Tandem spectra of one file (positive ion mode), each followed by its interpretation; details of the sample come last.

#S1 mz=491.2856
moz=83.049 y=76 ion=C5H7O+
moz=101.060 y=333 ion=C5H9O2+
moz=111.044 y=588 ion=C6H7O2+
moz=129.055 y=693
moz=147.065 y=497 ion=C6H11O4+
moz=183.102 y=195 ion=C10H15O3+
moz=201.112 y=1000 ion=C10H17O4+ (*C(=O)CCCCC(=O)OCCCCO)
moz=255.159 y=26
moz=311.149 y=27
moz=329.160 y=63 ion=C16H25O7+
moz=401.218 y=39
Assignment: [M+H]+ of C24H42O10, probably O=C(CCCCC(=O)OCCCCOC(=O)CCCCC(=O)OCCCCO)OCCCCO. Estimated probability 0.72. RT 497 s.
Chance of each structure for C24H42O10 [M+H]+: O=C(CCCCC(=O)OCCCCOC(=O)CCCCC(=O)OCCCCO)OCCCCO: 0.72; not listed: 0.28

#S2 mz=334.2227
moz=81.070 y=304 ion=C6H9+
moz=83.049 y=161 ion=C5H7O+
moz=93.070 y=227 ion=C7H9+
moz=95.086 y=238 ion=C7H11+
moz=99.044 y=302 ion=C5H7O2+
moz=99.080 y=226 ion=C6H11O+
moz=101.060 y=203 ion=C5H9O2+
moz=105.070 y=160 ion=C8H9+
moz=107.086 y=159 ion=C8H11+
moz=109.065 y=173 ion=C7H9O+
moz=109.102 y=188 ion=C8H13+
moz=111.044 y=304 ion=C6H7O2+
moz=116.071 y=302
moz=121.101 y=230 ion=C9H13+
moz=125.023 y=174 ion=C6H5O3+
moz=129.055 y=204
moz=129.091 y=183 ion=C7H13O2+
moz=139.112 y=243 ion=C9H15O+
moz=143.107 y=1000 ion=C8H15O2+
moz=147.066 y=160 ion=C6H11O4+
moz=157.123 y=231 ion=C9H17O2+
moz=171.138 y=234 ion=C10H19O2+
moz=247.205 y=473
moz=271.170 y=278
moz=299.164 y=293
moz=316.200 y=332
moz=317.139 y=172
moz=317.175 y=526
Assignment: Ion formula C16H32NO6+; adduct and structure open. This scan alone may not settle the call. Estimated probability 0.95. RT 497 s.

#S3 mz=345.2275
moz=81.070 y=43 ion=C6H9+
moz=83.049 y=61 ion=C5H7O+
moz=83.086 y=32
moz=85.065 y=24
moz=97.101 y=23
moz=101.060 y=91 ion=C5H9O2+
moz=109.065 y=22
moz=109.101 y=152 ion=C8H13+
moz=111.044 y=167 ion=C6H7O2+
moz=113.060 y=22
moz=123.081 y=22
moz=125.096 y=196 ion=C8H13O+
moz=127.076 y=64 ion=C7H11O2+
moz=127.112 y=1000 ion=C8H15O+
moz=129.055 y=94
moz=135.081 y=39
moz=145.122 y=94 ion=C8H17O2+
moz=147.065 y=49 ion=C6H11O4+
moz=155.070 y=409 ion=C8H11O3+
moz=173.081 y=284 ion=C8H13O4+
moz=217.107 y=135 ion=C10H17O5+
moz=273.165 y=26
moz=291.196 y=52 ion=C18H27O3+ loss of 3 H2O
moz=292.199 y=25
Assignment: Ion formula probably C18H33O6+. Estimated probability 0.84. RT 495 s.

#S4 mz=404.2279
moz=81.070 y=75 ion=C6H9+
moz=83.049 y=52 ion=C5H7O+
moz=89.060 y=89 ion=C4H9O2+
moz=95.049 y=69 ion=C6H7O+
moz=95.086 y=90 ion=C7H11+
moz=97.065 y=57 ion=C6H9O+
moz=99.044 y=66 ion=C5H7O2+
moz=101.060 y=104 ion=C5H9O2+
moz=107.086 y=70 ion=C8H11+
moz=109.065 y=94 ion=C7H9O+
moz=111.044 y=479 ion=C6H7O2+
moz=115.075 y=130 ion=C6H11O2+
moz=123.080 y=70 ion=C8H11O+
moz=129.055 y=287
moz=133.086 y=53 ion=C6H13O3+
moz=143.070 y=478 ion=C7H11O3+
moz=147.065 y=142 ion=C6H11O4+
moz=155.070 y=79 ion=C8H11O3+
moz=161.081 y=576 ion=C7H13O4+
moz=169.086 y=74 ion=C9H13O3+
moz=169.122 y=49 ion=C10H17O2+
moz=183.102 y=125 ion=C10H15O3+
moz=201.112 y=285 ion=C10H17O4+
moz=215.128 y=1000 ion=C11H19O4+
moz=291.197 y=106 ion=C18H27O3+
moz=305.212 y=100
moz=323.222 y=81
moz=387.179 y=60
Assignment: Ion formula probably C19H34NO8+. This ion alone may not settle the call. Estimated probability 0.83. RT 485 s.

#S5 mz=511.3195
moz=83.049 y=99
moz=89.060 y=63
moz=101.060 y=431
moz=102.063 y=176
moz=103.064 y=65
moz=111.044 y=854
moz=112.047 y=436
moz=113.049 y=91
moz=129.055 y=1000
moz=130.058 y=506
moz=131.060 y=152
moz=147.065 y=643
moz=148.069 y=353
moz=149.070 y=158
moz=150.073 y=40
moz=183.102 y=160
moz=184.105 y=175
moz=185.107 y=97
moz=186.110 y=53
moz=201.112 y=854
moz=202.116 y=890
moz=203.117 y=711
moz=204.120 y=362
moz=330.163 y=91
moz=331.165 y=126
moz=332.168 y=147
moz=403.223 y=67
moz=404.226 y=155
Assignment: Small ions: 147.065 C6H11O4+, 111.044 C6H7O2+, 101.060 C5H9O2+, 89.060 C4H9O2+, 83.049 C5H7O+. RT 492 s.

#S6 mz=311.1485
moz=81.070 y=27
moz=83.049 y=110 ion=C5H7O+
moz=93.070 y=20
moz=95.086 y=28
moz=101.060 y=180 ion=C5H9O2+
moz=105.070 y=27
moz=107.086 y=32
moz=111.044 y=1000 ion=C6H7O2+
moz=119.086 y=33
moz=121.101 y=23
moz=129.055 y=529
moz=132.044 y=34
moz=133.048 y=23
moz=147.065 y=127 ion=C6H11O4+
moz=147.080 y=54 ion=C10H11O+
moz=149.096 y=41 ion=C10H13O+
moz=165.091 y=22
moz=175.075 y=114 ion=C11H11O2+
moz=183.102 y=217 ion=C10H15O3+
moz=193.086 y=35
moz=201.112 y=141 ion=C10H17O4+
moz=221.081 y=87 ion=C12H13O4+ loss of C4H10O2
moz=275.201 y=25
moz=293.211 y=35
Assignment: Ion formula probably C16H23O6+. This scan alone may not settle the call. Estimated probability 0.70. RT 486 s.
Chance of each structure for C16H22O6 [M+H]+: COC(=O)CCc1oc(CCCC(C)=O)c(C)c1C(=O)OC: 0.10; not listed: 0.90

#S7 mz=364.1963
moz=83.049 y=45 ion=C5H7O+
moz=101.060 y=219 ion=C5H9O2+
moz=111.044 y=445 ion=C6H7O2+
moz=127.112 y=33
moz=129.055 y=533
moz=143.070 y=21
moz=147.065 y=385 ion=C6H11O4+
moz=161.081 y=20
moz=183.102 y=119 ion=C10H15O3+
moz=201.112 y=1000 ion=C10H17O4+
moz=311.148 y=20
moz=329.159 y=64 ion=C16H25O7+ loss of H2O + NH3
moz=346.275 y=44
moz=347.153 y=29
Assignment: [M+NH4]+ of C16H26O8; a weak lead is 6-[4-(5-carboxypentanoyloxy)butoxy]-6-oxohexanoic acid, O=C(O)CCCCC(=O)OCCCCOC(=O)CCCCC(=O)O or something close to it. Class: Carboxylic acids and derivatives. Estimated probability 0.51. RT 487 s.
Chance of each structure for C16H26O8 [M+NH4]+: 6-[4-(5-carboxypentanoyloxy)butoxy]-6-oxohexanoic acid, O=C(O)CCCCC(=O)OCCCCOC(=O)CCCCC(=O)O: 0.41; 6-[3-(5-carboxypentanoyloxy)butoxy]-6-oxohexanoic acid, CC(CCOC(=O)CCCCC(=O)O)OC(=O)CCCCC(=O)O: 0.15; not listed: 0.44

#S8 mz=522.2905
moz=83.049 y=47 ion=C5H7O+
moz=87.044 y=26
moz=101.060 y=242 ion=C5H9O2+
moz=111.044 y=473 ion=C6H7O2+
moz=129.055 y=555
moz=147.065 y=341 ion=C6H11O4+
moz=183.102 y=160 ion=C10H15O3+
moz=201.112 y=1000 ion=C10H17O4+
moz=311.149 y=36
moz=329.160 y=155 ion=C16H25O7+
moz=347.170 y=20
moz=401.217 y=54 ion=C20H33O8+
Assignment: C24H44NO11+; most likely C24H40O11 as [M+NH4]+. No structure assigned. Estimated probability 0.85. RT 493 s.

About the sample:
Source given for the study: environmental samples
Acquired on: Q Exactive
Study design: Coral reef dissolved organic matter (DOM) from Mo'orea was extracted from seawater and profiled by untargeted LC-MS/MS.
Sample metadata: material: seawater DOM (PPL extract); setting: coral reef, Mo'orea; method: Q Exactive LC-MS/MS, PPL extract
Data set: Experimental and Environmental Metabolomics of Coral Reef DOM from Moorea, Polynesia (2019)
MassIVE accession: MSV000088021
